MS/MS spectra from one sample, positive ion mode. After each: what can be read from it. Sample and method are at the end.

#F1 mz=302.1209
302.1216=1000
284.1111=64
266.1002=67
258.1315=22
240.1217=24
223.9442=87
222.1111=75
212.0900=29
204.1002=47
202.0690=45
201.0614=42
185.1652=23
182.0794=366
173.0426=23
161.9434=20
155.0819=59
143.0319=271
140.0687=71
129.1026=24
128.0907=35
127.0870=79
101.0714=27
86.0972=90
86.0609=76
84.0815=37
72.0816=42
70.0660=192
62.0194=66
[M+Na]+ of C11H21NO7; a weak lead is CC(C)C(NC(C=O)C(O)C(O)C(O)CO)C(=O)O or something close to it. Confidence 0.58. tR 0.8 min.
Fragment ions: 70.0660 C4H8N+; 72.0816 C4H10N+; 84.0815 C5H10N+; 86.0609 C4H8NO+; 86.0972 C5H12N+; 140.0687 C5H11NNaO2+; 143.0319 C4H8NaO4+; 173.0426 C5H10NaO5+; 182.0794 C7H13NNaO3+; 202.0690 C6H13NNaO5+; 212.0900 C8H15NNaO4+; 222.1111 C10H17NNaO3+; 240.1217 C10H19NNaO4+; 258.1315 C10H21NNaO5+; 284.1111 C11H19NNaO6+; 302.1216 precursor
Candidates for C11H21NO7 [M+Na]+, with the chance of each: CC(C)C(NC(C=O)C(O)C(O)C(O)CO)C(=O)O: 0.31; CC(C)C(NC1OC(CO)C(O)C(O)C1O)C(=O)O: 0.04; something else: 0.65

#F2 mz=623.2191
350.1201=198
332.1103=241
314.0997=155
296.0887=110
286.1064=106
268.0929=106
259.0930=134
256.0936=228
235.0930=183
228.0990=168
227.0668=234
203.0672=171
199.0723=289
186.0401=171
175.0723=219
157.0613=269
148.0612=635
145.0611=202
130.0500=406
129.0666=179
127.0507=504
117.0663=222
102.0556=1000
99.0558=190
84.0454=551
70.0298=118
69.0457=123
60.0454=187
By mass alone: 157.0613 C6H9N2O3+, 148.0612 C5H10NO4+, 145.0611 C5H9N2O3+, 130.0500 C5H8NO3+, 129.0666 C5H9N2O2+, 127.0507 C5H7N2O2+, 117.0663 C4H9N2O2+, 102.0556 C4H8NO2+, 99.0558 C4H7N2O+. tR 0.8 min.

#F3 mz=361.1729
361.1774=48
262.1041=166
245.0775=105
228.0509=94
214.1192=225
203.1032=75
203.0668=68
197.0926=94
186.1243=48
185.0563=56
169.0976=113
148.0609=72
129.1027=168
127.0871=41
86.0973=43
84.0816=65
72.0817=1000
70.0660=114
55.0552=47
[M+H]+ of C14H24N4O7; a weak lead is Val-Asn-Glu, CC(C)C(N)C(=O)NC(CC(N)=O)C(=O)NC(CCC(=O)O)C(=O)O or something close to it. Confidence 0.61. tR 0.9 min.
Fragment ions: 55.0552 C4H7+; 70.0660 C4H8N+; 72.0817 C4H10N+; 84.0816 C5H10N+; 86.0973 C5H12N+; 127.0871 C6H11N2O+; 129.1027 C6H13N2O+; 148.0609 C5H10NO4+; 169.0976 C8H13N2O2+; 185.0563 C7H9N2O4+; 186.1243 C8H16N3O2+; 197.0926 C9H13N2O3+; 203.0668 C7H11N2O5+; 203.1032 C8H15N2O4+; 214.1192 C9H16N3O3+; 228.0509 C9H10NO6+; 245.0775 C9H13N2O6+; 262.1041 C9H16N3O6+; 361.1774 precursor
Candidates for C14H24N4O7 [M+H]+, with the chance of each: Val-Asn-Glu, CC(C)C(N)C(=O)NC(CC(N)=O)C(=O)NC(CCC(=O)O)C(=O)O: 0.61; something else: 0.39

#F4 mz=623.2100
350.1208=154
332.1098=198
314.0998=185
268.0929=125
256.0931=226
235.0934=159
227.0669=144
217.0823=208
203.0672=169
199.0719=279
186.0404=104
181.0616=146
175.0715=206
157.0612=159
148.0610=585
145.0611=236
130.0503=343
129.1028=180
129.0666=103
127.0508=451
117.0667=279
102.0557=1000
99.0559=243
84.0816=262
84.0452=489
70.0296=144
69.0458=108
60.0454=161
By mass alone: 157.0612 C6H9N2O3+, 148.0610 C5H10NO4+, 145.0611 C5H9N2O3+, 130.0503 C5H8NO3+, 129.1028 C6H13N2O+, 129.0666 C5H9N2O2+, 127.0508 C5H7N2O2+, 117.0667 C4H9N2O2+, 102.0557 C4H8NO2+, 99.0559 C4H7N2O+, 84.0816 C5H10N+, 84.0452 C4H6NO+, 70.0296 C3H4NO+. Often a marker: 84.0816 (lysine or pipecolate immonium), 84.0452 (glutamate or glutamine fragment); isomers are possible. Candidate ion formulas, none certain: C28H35N2O14+, score 0.23. tR 0.9 min.

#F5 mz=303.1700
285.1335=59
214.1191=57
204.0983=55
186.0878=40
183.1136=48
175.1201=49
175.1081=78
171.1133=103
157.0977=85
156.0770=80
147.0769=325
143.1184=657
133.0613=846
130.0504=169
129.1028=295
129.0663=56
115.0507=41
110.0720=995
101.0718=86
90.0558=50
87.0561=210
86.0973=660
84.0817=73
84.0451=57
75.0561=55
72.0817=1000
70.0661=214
By mass alone: 171.1133 C8H15N2O2+, 157.0977 C7H13N2O2+, 147.0769 C5H11N2O3+, 143.1184 C7H15N2O+, 130.0504 C5H8NO3+, 129.1028 C6H13N2O+, 129.0663 C5H9N2O2+, 110.0720 C5H8N3+, 101.0718 C4H9N2O+, 87.0561 C3H7N2O+, 86.0973 C5H12N+, 84.0817 C5H10N+, 84.0451 C4H6NO+, 75.0561 C2H7N2O+, 72.0817 C4H10N+. Often a marker: 110.0720 (histidine immonium), 86.0973 (leucine or isoleucine immonium); isomers are possible. tR 0.9 min.

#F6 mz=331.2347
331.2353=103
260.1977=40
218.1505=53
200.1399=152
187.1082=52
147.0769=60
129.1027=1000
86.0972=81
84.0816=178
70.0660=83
[M+H]+ of C15H30N4O4; a weak lead is Lys-Ala-Leu, CC(C)CC(NC(=O)C(C)NC(=O)C(N)CCCCN)C(=O)O or something close to it. Confidence 0.52. tR 0.9 min.
Fragment ions: 70.0660 C4H8N+; 84.0816 C5H10N+; 86.0972 C5H12N+; 129.1027 C6H13N2O+; 147.0769 C5H11N2O3+; 187.1082 C8H15N2O3+; 200.1399 C9H18N3O2+; 218.1505 C9H20N3O3+; 260.1977 C12H26N3O3+; 331.2353 precursor
Candidates for C15H30N4O4 [M+H]+, with the chance of each: Lys-Ala-Ile, CCC(C)C(NC(=O)C(C)NC(=O)C(N)CCCCN)C(=O)O: 0.30; Lys-Ala-Leu, CC(C)CC(NC(=O)C(C)NC(=O)C(N)CCCCN)C(=O)O: 0.12; Lys-Ile-Ala, CCC(C)C(NC(=O)C(N)CCCCN)C(=O)NC(C)C(=O)O: 0.05; something else: 0.53

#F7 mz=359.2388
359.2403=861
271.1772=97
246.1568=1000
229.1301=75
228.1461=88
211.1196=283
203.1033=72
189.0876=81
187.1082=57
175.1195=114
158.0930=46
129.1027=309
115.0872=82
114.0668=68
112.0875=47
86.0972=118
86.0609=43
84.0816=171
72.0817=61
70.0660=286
By mass alone: 129.1027 C6H13N2O+, 115.0872 C5H11N2O+, 114.0668 C4H8N3O+, 86.0972 C5H12N+, 84.0816 C5H10N+, 72.0817 C4H10N+, 70.0660 C4H8N+. Often a marker: 84.0816 (lysine or pipecolate immonium), 70.0660 (proline immonium); isomers are possible. tR 0.9 min.

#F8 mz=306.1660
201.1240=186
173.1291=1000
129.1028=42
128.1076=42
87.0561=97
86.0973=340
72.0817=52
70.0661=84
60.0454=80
Likely formula C12H23N3O6 ([M+H]+, ion C12H24N3O6+). Likely class: Polypeptides. Confidence 0.99. tR 0.9 min.
Fragment ions: 60.0454 C2H6NO+; 70.0661 C4H8N+; 72.0817 C4H10N+; 86.0973 C5H12N+; 87.0561 C3H7N2O+; 128.1076 C7H14NO+; 129.1028 C6H13N2O+; 173.1291 C8H17N2O2+; 201.1240 C9H17N2O3+
Candidates for C12H23N3O6 [M+H]+, with the chance of each: Ser-Leu-Ser, CC(C)CC(NC(=O)C(N)CO)C(=O)NC(CO)C(=O)O: 0.16; Ser-Ile-Ser, CCC(C)C(NC(=O)C(N)CO)C(=O)NC(CO)C(=O)O: 0.04; something else: 0.80

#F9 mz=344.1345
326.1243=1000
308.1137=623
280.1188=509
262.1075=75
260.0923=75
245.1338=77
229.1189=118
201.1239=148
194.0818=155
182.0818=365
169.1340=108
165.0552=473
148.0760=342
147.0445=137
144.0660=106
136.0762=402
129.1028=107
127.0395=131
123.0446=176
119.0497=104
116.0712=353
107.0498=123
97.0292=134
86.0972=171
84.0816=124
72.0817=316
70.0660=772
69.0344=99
Likely N-Fructosyl tyrosine, O=C(O)C(Cc1ccc(O)cc1)NCC1(O)OC(CO)C(O)C1O or a close isomer (C15H21NO8, [M+H]+). Confidence 0.86. tR 0.9 min.
Fragment ions: 69.0344 C4H5O+; 70.0660 C4H8N+; 72.0817 C4H10N+; 84.0816 C5H10N+; 86.0972 C5H12N+; 97.0292 C5H5O2+; 107.0498 C7H7O+; 116.0712 C5H10NO2+; 119.0497 C8H7O+; 123.0446 C7H7O2+; 127.0395 C6H7O3+; 136.0762 C8H10NO+; 144.0660 C6H10NO3+; 147.0445 C9H7O2+; 148.0760 C9H10NO+; 165.0552 C9H9O3+; 182.0818 C9H12NO3+; 194.0818 C10H12NO3+; 260.0923 C14H14NO4+; 262.1075 C14H16NO4+; 280.1188 C14H18NO5+; 308.1137 C15H18NO6+; 326.1243 C15H20NO7+
Candidates for C15H21NO8 [M+H]+, with the chance of each: N-Fructosyl tyrosine, O=C(O)C(Cc1ccc(O)cc1)NCC1(O)OC(CO)C(O)C1O: 0.26; N-(1-deoxy-fructopyranos-1-yl)-tyrosine betaine, O=C(O)C(Cc1ccc(O)cc1)NCC1(O)OCC(O)C(O)C1O: 0.15; O=C(O)C(Cc1ccc(O)cc1)NCC(=O)C(O)C(O)C(O)CO: 0.03; something else: 0.56

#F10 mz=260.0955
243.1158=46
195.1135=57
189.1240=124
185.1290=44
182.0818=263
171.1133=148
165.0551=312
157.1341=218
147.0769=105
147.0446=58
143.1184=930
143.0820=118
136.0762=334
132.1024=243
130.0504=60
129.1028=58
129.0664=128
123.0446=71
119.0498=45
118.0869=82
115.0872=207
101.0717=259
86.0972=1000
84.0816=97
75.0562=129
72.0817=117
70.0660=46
By mass alone: 136.0762 C8H10NO+, 132.1024 C6H14NO2+, 130.0504 C5H8NO3+, 123.0446 C7H7O2+, 118.0869 C5H12NO2+, 86.0972 C5H12N+, 84.0816 C5H10N+, 75.0562 C2H7N2O+, 72.0817 C4H10N+. Often a marker: 136.0762 (tyrosine immonium), 86.0972 (leucine or isoleucine immonium); isomers are possible. tR 1.0 min.

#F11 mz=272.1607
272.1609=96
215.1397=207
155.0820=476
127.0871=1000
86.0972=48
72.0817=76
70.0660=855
[M+H]+ of C12H21N3O4; a weak lead is Gly-Pro-Val, CC(C)C(NC(=O)C1CCCN1C(=O)CN)C(=O)O or something close to it. Confidence 0.58. tR 1.0 min.
Fragment ions: 70.0660 C4H8N+; 72.0817 C4H10N+; 86.0972 C5H12N+; 127.0871 C6H11N2O+; 155.0820 C7H11N2O2+; 215.1397 C10H19N2O3+; 272.1609 precursor
Candidates for C12H21N3O4 [M+H]+, with the chance of each: Gly-Pro-Val, CC(C)C(NC(=O)C1CCCN1C(=O)CN)C(=O)O: 0.58; something else: 0.42

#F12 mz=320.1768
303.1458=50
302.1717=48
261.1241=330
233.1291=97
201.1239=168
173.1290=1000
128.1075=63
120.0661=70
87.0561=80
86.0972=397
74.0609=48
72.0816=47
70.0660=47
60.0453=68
By mass alone: 173.1290 C8H17N2O2+, 128.1075 C7H14NO+, 120.0661 C4H10NO3+, 87.0561 C3H7N2O+, 86.0972 C5H12N+. Often a marker: 86.0972 (leucine or isoleucine immonium); isomers are possible. tR 1.0 min.

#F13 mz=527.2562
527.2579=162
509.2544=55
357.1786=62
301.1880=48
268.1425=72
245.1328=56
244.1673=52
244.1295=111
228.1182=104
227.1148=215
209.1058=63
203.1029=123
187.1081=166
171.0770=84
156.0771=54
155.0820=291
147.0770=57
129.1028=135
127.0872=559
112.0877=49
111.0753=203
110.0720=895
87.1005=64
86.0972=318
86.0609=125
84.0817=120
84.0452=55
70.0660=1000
By mass alone: 171.0770 C7H11N2O3+, 156.0771 C6H10N3O2+, 155.0820 C7H11N2O2+, 147.0770 C5H11N2O3+, 129.1028 C6H13N2O+, 127.0872 C6H11N2O+, 110.0720 C5H8N3+, 86.0972 C5H12N+, 86.0609 C4H8NO+, 84.0817 C5H10N+, 84.0452 C4H6NO+. Often a marker: 110.0720 (histidine immonium), 86.0972 (leucine or isoleucine immonium); isomers are possible. tR 1.0 min.

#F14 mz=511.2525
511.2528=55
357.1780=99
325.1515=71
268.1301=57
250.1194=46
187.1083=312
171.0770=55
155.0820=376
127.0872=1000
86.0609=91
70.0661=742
[M+H]+ of C22H34N6O8; a weak lead is CC(NC(=O)C1CCCN1C(=O)CNC(=O)C1CC(O)CN1C(=O)C1CCCN1C(=O)CN)C(=O)O or something close to it. Likely class: Polypeptides. Confidence 0.65. tR 1.1 min.
Fragment ions: 70.0661 C4H8N+; 86.0609 C4H8NO+; 127.0872 C6H11N2O+; 155.0820 C7H11N2O2+; 171.0770 C7H11N2O3+; 187.1083 C8H15N2O3+; 250.1194 C12H16N3O3+; 268.1301 C12H18N3O4+; 325.1515 C14H21N4O5+; 357.1780 C15H25N4O6+; 511.2528 precursor
Candidates for C22H34N6O8 [M+H]+, with the chance of each: CC(NC(=O)C1CCCN1C(=O)CNC(=O)C1CC(O)CN1C(=O)C1CCCN1C(=O)CN)C(=O)O: 0.65; something else: 0.35

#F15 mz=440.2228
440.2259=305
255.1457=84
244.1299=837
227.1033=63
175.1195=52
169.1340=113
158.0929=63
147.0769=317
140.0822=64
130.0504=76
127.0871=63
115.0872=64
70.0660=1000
By mass alone: 169.1340 C9H17N2O+, 158.0929 C6H12N3O2+, 147.0769 C5H11N2O3+, 140.0822 C6H10N3O+, 130.0504 C5H8NO3+, 127.0871 C6H11N2O+, 115.0872 C5H11N2O+, 70.0660 C4H8N+. Often a marker: 70.0660 (proline immonium); isomers are possible. Candidate ion formulas, none certain: C21H34N3O5S+, score 0.32. tR 1.1 min.

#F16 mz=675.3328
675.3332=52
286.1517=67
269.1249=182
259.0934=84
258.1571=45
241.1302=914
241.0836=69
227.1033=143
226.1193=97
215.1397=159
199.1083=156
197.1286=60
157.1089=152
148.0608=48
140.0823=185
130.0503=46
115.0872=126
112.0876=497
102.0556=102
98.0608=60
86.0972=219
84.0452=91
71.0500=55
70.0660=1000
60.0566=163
[M+H]+ of C27H46N8O12; a weak lead is CC(C)CC(NC(=O)C(CCC(=O)O)NC(=O)C(N)CCCN=C(N)N)C(=O)NC(CCC(=O)O)C(=O)NC(CCC(=O)O)C(=O)O or something close to it. Likely class: Polypeptides. Confidence 0.50. tR 1.1 min.
Fragment ions: 70.0660 C4H8N+; 71.0500 C4H7O+; 84.0452 C4H6NO+; 86.0972 C5H12N+; 98.0608 C5H8NO+; 102.0556 C4H8NO2+; 112.0876 C5H10N3+; 115.0872 C5H11N2O+; 130.0503 C5H8NO3+; 140.0823 C6H10N3O+; 148.0608 C5H10NO4+; 157.1089 C6H13N4O+; 197.1286 C10H17N2O2+; 199.1083 C9H15N2O3+; 215.1397 C10H19N2O3+; 226.1193 C10H16N3O3+; 227.1033 C10H15N2O4+; 241.1302 C10H17N4O3+; 258.1571 C10H20N5O3+; 259.0934 C10H15N2O6+; 675.3332 precursor

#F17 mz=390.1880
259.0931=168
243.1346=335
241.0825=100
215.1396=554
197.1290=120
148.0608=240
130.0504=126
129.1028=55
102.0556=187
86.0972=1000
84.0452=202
[M+H]+ of C16H27N3O8; a weak lead is Leu-Glu-Glu, CC(C)CC(N)C(=O)NC(CCC(=O)O)C(=O)NC(CCC(=O)O)C(=O)O or something close to it. Likely class: Polypeptides. Confidence 0.52. tR 1.1 min.
Fragment ions: 84.0452 C4H6NO+; 86.0972 C5H12N+; 102.0556 C4H8NO2+; 129.1028 C6H13N2O+; 130.0504 C5H8NO3+; 148.0608 C5H10NO4+; 197.1290 C10H17N2O2+; 215.1396 C10H19N2O3+; 241.0825 C10H13N2O5+; 243.1346 C11H19N2O4+; 259.0931 C10H15N2O6+
Candidates for C16H27N3O8 [M+H]+, with the chance of each: Leu-Glu-Glu, CC(C)CC(N)C(=O)NC(CCC(=O)O)C(=O)NC(CCC(=O)O)C(=O)O: 0.40; Ile-Glu-Glu, CCC(C)C(N)C(=O)NC(CCC(=O)O)C(=O)NC(CCC(=O)O)C(=O)O: 0.06; something else: 0.54

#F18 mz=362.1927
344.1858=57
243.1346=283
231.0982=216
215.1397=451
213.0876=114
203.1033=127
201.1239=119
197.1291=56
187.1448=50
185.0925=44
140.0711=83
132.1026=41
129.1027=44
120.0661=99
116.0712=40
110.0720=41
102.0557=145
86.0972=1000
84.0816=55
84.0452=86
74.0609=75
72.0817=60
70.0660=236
[M+H]+ of C15H27N3O7; a weak lead is Ile-Glu-Thr, CCC(C)C(N)C(=O)NC(CCC(=O)O)C(=O)NC(C(=O)O)C(C)O or something close to it. Confidence 0.52. tR 1.1 min.
Fragment ions: 70.0660 C4H8N+; 72.0817 C4H10N+; 74.0609 C3H8NO+; 84.0452 C4H6NO+; 84.0816 C5H10N+; 86.0972 C5H12N+; 102.0557 C4H8NO2+; 110.0720 C5H8N3+; 116.0712 C5H10NO2+; 120.0661 C4H10NO3+; 129.1027 C6H13N2O+; 132.1026 C6H14NO2+; 140.0711 C7H10NO2+; 185.0925 C8H13N2O3+; 187.1448 C9H19N2O2+; 197.1291 C10H17N2O2+; 201.1239 C9H17N2O3+; 203.1033 C8H15N2O4+; 213.0876 C9H13N2O4+; 215.1397 C10H19N2O3+; 231.0982 C9H15N2O5+; 243.1346 C11H19N2O4+
Candidates for C15H27N3O7 [M+H]+, with the chance of each: Ile-Glu-Thr, CCC(C)C(N)C(=O)NC(CCC(=O)O)C(=O)NC(C(=O)O)C(C)O: 0.42; Leu-Glu-Thr, CC(C)CC(N)C(=O)NC(CCC(=O)O)C(=O)NC(C(=O)O)C(C)O: 0.07; something else: 0.51

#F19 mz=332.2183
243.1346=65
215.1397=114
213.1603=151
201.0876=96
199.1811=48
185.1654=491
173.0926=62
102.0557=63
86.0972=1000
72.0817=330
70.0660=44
Likely formula C15H29N3O5 ([M+H]+, ion C15H30N3O5+). Confidence 0.97. tR 1.2 min.
Fragment ions: 70.0660 C4H8N+; 72.0817 C4H10N+; 86.0972 C5H12N+; 102.0557 C4H8NO2+; 173.0926 C7H13N2O3+; 185.1654 C10H21N2O+; 199.1811 C11H23N2O+; 201.0876 C8H13N2O4+; 213.1603 C11H21N2O2+; 215.1397 C10H19N2O3+; 243.1346 C11H19N2O4+
Candidates for C15H29N3O5 [M+H]+, with the chance of each: Ile-Ile-Ser, CCC(C)C(N)C(=O)NC(C(=O)NC(CO)C(=O)O)C(C)CC: 0.09; Ile-Leu-Ser, CCC(C)C(N)C(=O)NC(CC(C)C)C(=O)NC(CO)C(=O)O: 0.08; Leu-Ile-Ser, CCC(C)C(NC(=O)C(N)CC(C)C)C(=O)NC(CO)C(=O)O: 0.07; Leu-Leu-Ser, CC(C)CC(N)C(=O)NC(CC(C)C)C(=O)NC(CO)C(=O)O: 0.05; something else: 0.71

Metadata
Source: Bifidobacterium longum
Acquired on: Q Exactive
Time: 6 h
Treatment: chemical mixture added
Extract: methanol-water 4:1
Method: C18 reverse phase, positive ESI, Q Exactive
Strain: ATCC 15697
Data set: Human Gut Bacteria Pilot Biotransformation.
Keywords: biotransformation, hamburger
